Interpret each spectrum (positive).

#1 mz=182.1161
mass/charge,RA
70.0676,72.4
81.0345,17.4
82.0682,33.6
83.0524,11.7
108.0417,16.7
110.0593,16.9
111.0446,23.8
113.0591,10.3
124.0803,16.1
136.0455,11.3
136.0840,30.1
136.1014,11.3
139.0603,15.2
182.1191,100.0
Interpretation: Composition C10H16NO2+; not identified further. A better scan would help confirm this. Some main peaks are unassigned, so the spectrum may be mixed. It comes off at 5.3 min.

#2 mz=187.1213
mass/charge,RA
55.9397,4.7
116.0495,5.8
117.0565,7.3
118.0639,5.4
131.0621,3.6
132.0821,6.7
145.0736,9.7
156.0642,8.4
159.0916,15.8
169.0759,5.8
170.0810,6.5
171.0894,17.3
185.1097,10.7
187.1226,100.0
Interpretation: Best ion formula, uncertain: C12H15N2+. The call may need more than this one scan. It comes off at 5.4 min.

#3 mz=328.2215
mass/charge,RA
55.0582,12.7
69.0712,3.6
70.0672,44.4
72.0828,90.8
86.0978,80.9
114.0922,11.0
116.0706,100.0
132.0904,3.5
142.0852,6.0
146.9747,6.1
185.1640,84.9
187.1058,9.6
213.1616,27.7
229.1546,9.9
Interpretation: Best ion formula, uncertain: C16H30N3O4+. The call may need more than this one scan. It comes off at 5.2 min.

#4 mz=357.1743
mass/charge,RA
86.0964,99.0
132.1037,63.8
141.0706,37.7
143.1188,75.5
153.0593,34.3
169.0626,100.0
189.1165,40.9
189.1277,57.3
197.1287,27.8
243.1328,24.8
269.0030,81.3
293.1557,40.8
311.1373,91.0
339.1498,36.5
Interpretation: Best ion formula, uncertain: C15H25N4O6+. A better scan would help confirm this. It comes off at 5.4 min.
Peak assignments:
- m/z 243.1328 C11H19N2O4+
- m/z 197.1287 C10H17N2O2+
- m/z 189.1277 C13H17O+
- m/z 169.0626 C10H7N3+•
- m/z 143.1188 C7H15N2O+
- m/z 141.0706 C11H9+
- m/z 86.0964 C5H12N+

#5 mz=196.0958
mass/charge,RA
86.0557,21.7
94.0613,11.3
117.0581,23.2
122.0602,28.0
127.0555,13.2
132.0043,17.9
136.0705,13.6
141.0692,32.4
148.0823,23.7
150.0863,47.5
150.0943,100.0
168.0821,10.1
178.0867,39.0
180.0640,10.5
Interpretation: Losses from the precursor: H2O to 178.0867. It comes off at 5.3 min.

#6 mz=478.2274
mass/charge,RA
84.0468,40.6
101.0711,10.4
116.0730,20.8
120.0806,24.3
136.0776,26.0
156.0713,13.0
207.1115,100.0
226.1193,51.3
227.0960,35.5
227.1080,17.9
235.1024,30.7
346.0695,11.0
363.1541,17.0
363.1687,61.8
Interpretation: Best ion formula, uncertain: C22H32N5O7+. It comes off at 5.3 min.
Peak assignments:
- m/z 363.1541 C18H23N2O6+
- m/z 235.1024 C7H15N4O5+
- m/z 227.1080 C15H15O2+
- m/z 226.1193 C10H16N3O3+
- m/z 120.0806 C8H10N+
- m/z 101.0711 C4H9N2O+

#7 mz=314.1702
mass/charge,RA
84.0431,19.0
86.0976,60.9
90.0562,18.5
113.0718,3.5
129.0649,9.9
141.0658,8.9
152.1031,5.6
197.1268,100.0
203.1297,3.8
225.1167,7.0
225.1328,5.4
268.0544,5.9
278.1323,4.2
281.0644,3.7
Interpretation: Fragments with one fitting formula: 90.0562 C3H8NO2+, 86.0976 C5H12N+. Possible markers: 86.0976 (leucine or isoleucine immonium). It comes off at 5.3 min.

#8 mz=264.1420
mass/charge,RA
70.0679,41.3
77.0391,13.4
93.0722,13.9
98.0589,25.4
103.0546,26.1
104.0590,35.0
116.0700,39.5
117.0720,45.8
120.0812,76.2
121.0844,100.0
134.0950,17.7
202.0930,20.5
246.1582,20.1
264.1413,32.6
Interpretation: Fragments with one fitting formula: 120.0812 C8H10N+, 116.0700 C5H10NO2+, 103.0546 C8H7+, 77.0391 C6H5+. Possible markers: 120.0812 (phenylalanine immonium). It comes off at 5.2 min.

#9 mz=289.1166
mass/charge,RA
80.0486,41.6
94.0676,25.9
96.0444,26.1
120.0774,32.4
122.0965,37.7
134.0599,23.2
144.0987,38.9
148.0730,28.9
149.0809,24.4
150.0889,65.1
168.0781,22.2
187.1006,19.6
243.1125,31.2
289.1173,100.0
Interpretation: Best ion formula, uncertain: C15H17N2O4+. It comes off at 5.3 min.

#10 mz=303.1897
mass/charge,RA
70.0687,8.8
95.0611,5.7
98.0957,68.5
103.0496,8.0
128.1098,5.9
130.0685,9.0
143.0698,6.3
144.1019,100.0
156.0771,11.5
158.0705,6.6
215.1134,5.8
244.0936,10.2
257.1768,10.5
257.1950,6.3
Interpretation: Best ion formula, uncertain: C14H27N2O5+. Likely class: Carboxylic acids and derivatives. It comes off at 5.4 min.
Peak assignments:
- m/z 144.1019 C7H14NO2+
- m/z 143.0698 C7H11O3+
- m/z 103.0496 C3H7N2O2+
- m/z 98.0957 C6H12N+
- m/z 95.0611 C5H7N2+

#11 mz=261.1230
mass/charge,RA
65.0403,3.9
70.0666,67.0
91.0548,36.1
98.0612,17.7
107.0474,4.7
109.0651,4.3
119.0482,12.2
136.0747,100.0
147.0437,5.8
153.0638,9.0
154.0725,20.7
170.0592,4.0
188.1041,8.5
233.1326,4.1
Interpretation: Fragments with one fitting formula: 98.0612 C5H8NO+, 91.0548 C7H7+. Possible markers: 91.0548 (benzyl or tropylium). It comes off at 5.3 min.

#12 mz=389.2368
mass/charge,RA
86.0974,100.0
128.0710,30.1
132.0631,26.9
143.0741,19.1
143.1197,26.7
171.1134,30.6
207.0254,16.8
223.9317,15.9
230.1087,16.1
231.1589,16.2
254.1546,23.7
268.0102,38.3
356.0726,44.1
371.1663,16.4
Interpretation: Fragments with one fitting formula: 86.0974 C5H12N+. Possible markers: 86.0974 (leucine or isoleucine immonium). It comes off at 5.4 min.

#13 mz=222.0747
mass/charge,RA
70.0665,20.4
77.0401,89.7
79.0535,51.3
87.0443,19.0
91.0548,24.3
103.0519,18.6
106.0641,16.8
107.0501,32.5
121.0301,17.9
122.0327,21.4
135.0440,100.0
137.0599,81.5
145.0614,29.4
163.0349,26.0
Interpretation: Composition C11H12NO4+; not identified further. A better scan would help confirm this. It comes off at 5.4 min.

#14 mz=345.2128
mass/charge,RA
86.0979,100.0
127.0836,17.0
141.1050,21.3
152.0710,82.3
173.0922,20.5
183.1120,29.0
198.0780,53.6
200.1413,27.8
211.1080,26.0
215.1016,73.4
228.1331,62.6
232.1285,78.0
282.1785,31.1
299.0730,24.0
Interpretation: Composition C15H29N4O5+; not identified further. Likely class: Polypeptides. It comes off at 5.3 min.
Peak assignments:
- m/z 232.1285 C9H18N3O4+
- m/z 228.1331 C10H18N3O3+
- m/z 215.1016 C9H15N2O4+
- m/z 211.1080 C10H15N2O3+
- m/z 198.0780 C12H10N2O+•
- m/z 183.1120 C9H15N2O2+
- m/z 173.0922 C7H13N2O3+
- m/z 152.0710 C8H10NO2+

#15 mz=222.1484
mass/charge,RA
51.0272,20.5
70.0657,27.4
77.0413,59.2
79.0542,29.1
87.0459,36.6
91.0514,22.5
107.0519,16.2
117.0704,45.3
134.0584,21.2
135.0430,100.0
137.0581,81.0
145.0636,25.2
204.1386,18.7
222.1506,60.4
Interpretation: Best ion formula, uncertain: C13H20NO2+. The call may need more than this one scan. Some main peaks are unassigned, so the spectrum may be mixed. It comes off at 5.4 min.

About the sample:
Source given for the study: vinegar
Acquired on: Agilent 5977B,  TripleTOF5600
Material: commercial vinegar
Project: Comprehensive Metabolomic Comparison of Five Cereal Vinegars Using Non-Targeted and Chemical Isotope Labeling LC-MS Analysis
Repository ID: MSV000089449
